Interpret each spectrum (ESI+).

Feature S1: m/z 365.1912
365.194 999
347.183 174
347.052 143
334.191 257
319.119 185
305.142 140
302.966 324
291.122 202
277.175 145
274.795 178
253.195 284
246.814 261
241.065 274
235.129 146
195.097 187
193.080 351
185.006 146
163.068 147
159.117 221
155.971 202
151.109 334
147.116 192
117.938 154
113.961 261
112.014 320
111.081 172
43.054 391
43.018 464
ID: Fragments with one fitting formula: 159.117 C12H15+, 43.054 C3H7+, 43.018 C2H3O+.

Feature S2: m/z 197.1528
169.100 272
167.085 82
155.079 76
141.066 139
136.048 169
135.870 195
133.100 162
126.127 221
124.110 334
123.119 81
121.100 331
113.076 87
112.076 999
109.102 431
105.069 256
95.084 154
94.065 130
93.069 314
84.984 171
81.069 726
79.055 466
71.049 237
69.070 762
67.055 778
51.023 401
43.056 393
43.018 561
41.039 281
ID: Fragments with one fitting formula: 69.070 C5H9+, 51.023 C4H3+, 43.018 C2H3O+.

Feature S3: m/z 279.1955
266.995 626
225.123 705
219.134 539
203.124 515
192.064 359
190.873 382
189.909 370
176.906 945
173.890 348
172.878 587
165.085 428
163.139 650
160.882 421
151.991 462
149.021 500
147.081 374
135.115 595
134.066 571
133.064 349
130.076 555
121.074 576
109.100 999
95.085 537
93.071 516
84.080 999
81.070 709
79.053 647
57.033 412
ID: Fragments with one fitting formula: 95.085 C7H11+, 81.070 C6H9+, 57.033 C3H5O+.

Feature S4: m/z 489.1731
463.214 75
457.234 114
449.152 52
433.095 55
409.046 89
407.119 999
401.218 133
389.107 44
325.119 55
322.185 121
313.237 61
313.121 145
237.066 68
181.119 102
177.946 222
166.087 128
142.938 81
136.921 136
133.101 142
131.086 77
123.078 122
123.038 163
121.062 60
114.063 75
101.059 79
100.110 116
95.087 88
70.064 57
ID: Fragments with one fitting formula: 133.101 C10H13+, 101.059 C5H9O2+.

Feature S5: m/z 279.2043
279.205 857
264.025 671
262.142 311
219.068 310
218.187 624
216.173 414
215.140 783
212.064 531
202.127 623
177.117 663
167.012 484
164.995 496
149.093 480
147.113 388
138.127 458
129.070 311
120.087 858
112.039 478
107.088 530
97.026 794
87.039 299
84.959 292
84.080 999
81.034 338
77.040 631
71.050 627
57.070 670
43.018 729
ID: Fragments with one fitting formula: 147.113 C6H15N2O2+, 138.127 C9H16N+, 112.039 C5H6NO2+, 57.070 C4H9+, 43.018 C2H3O+.

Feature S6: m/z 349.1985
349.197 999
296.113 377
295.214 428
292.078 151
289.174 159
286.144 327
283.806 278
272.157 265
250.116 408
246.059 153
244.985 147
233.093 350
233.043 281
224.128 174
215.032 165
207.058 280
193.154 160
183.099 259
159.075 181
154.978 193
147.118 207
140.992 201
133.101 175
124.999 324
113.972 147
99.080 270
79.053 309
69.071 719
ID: Fragments with one fitting formula: 133.101 C10H13+.

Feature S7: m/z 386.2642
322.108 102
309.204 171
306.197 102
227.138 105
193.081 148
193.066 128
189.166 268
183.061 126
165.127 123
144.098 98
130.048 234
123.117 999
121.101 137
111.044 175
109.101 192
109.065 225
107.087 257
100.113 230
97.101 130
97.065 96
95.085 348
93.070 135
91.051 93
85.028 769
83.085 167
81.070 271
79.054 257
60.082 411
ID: Fragments with one fitting formula: 165.127 C11H17O+, 123.117 C9H15+, 121.101 C9H13+, 111.044 C6H7O2+, 109.101 C8H13+, 109.065 C7H9O+, 97.101 C7H13+, 97.065 C6H9O+, 95.085 C7H11+, 85.028 C4H5O2+, 81.070 C6H9+, 79.054 C6H7+. Commonly read as 85.028 (the acylcarnitine marker), though other structures fit.

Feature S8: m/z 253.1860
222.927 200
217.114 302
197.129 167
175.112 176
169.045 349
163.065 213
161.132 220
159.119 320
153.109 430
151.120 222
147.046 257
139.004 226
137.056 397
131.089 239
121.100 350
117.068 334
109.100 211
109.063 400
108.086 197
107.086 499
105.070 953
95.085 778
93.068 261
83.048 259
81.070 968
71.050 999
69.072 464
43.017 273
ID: Not annotated.

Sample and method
Organism: Homo sapiens
MS platform: 6545 Q-TOF LC/MS
Data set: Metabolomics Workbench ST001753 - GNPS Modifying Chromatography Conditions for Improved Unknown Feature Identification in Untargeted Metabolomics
